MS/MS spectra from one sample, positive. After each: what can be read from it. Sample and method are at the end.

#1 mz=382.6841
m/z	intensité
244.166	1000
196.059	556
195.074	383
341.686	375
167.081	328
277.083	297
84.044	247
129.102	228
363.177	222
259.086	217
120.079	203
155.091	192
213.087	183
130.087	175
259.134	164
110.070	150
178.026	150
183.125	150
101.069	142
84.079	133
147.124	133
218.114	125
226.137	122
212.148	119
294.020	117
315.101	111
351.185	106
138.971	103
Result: Small ions: 147.124 C5H15N4O+, 101.069 C4H9N2O+, 84.079 C5H10N+. Retention time: 2.2 min.

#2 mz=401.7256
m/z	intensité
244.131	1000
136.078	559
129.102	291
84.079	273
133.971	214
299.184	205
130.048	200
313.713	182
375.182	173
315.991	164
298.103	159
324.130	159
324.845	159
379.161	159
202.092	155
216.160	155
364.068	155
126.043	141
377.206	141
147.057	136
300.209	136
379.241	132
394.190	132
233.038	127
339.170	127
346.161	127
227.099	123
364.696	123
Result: Unknown. Retention time: 2.3 min.

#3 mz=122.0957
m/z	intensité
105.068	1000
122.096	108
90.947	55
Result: Composition C8H12N+; not identified further. A better scan would help confirm this. Retention time: 2.3 min.

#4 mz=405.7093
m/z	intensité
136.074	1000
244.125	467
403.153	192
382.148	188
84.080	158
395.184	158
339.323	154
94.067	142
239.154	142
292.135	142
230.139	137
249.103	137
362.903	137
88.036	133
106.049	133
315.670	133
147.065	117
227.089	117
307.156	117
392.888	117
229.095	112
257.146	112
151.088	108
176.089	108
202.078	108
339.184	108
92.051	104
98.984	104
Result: Small ions: 106.049 C3H8NO3+, 84.080 C5H10N+. Retention time: 2.3 min.

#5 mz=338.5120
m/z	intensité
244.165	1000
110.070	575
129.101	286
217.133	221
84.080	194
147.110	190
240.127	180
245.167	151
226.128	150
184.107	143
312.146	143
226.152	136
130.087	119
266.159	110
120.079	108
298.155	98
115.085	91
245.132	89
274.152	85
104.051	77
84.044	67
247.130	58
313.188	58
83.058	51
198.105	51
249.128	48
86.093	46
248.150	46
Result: Small ions: 115.085 C5H11N2O+, 84.080 C5H10N+. Retention time: 2.3 min.

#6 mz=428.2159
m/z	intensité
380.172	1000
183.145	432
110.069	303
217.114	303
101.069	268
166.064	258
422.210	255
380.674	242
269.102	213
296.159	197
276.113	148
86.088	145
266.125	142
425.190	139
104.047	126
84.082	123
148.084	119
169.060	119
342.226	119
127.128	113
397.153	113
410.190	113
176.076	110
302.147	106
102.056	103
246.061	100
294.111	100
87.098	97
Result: Small ions: 102.056 C4H8NO2+, 101.069 C4H9N2O+, 84.082 C5H10N+. Retention time: 2.3 min.

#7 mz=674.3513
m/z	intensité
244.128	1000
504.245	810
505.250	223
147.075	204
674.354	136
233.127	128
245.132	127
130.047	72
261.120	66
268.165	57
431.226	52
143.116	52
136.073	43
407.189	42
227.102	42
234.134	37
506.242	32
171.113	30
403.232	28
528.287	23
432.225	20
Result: [M+H]+ of C32H47N7O9; a weak lead is CC(N)C(=O)NC(C(=O)N1CCCC1C(=O)NC(Cc1ccc(O)cc1)C(=O)N1CCCC1C(=O)NC(CCC(N)=O)C(=O)O)C(C)C or something close to it. Estimated probability 0.51. Retention time: 2.3 min.
Candidates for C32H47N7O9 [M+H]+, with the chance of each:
CC(N)C(=O)NC(C(=O)N1CCCC1C(=O)NC(Cc1ccc(O)cc1)C(=O)N1CCCC1C(=O)NC(CCC(N)=O)C(=O)O)C(C)C: 0.51
something else: 0.49
Peak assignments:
674.354: C32H48N7O9+ precursor
268.165: C13H22N3O3+
233.127: C13H17N2O2+

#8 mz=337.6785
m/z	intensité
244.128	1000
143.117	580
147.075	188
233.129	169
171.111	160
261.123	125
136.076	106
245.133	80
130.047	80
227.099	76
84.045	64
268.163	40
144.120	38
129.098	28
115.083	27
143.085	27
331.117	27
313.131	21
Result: Small ions: 84.045 C4H6NO+. Retention time: 2.4 min.

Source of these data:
Sample origin: Escherichia coli
Instrument: maXis 4G
Preparation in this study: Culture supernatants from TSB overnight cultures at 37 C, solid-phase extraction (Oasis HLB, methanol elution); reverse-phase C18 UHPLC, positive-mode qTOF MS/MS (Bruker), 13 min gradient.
This injection: medium: tryptic soy broth; material: culture supernatant; extract: solid-phase extraction, methanol eluate
Dataset: AMG Bloom Attack
